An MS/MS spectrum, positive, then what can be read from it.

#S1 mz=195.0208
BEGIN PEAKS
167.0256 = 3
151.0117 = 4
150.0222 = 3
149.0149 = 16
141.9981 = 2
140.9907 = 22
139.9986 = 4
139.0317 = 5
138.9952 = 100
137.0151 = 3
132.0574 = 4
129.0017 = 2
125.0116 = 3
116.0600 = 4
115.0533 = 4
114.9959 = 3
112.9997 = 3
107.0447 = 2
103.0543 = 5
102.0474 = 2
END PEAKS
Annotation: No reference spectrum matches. Tentative formulas, best first: C10H8ClO2+, score 0.41. Precursor loses CH2O2 to 149.0149, 3 H2O to 140.9907. Elutes at 3.8 min.

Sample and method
Source given for the study: animalia
MS platform: maXis
Preparation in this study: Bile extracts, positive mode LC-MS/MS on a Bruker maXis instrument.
Material: bile
Method: positive mode LC-MS/MS, maXis
Project: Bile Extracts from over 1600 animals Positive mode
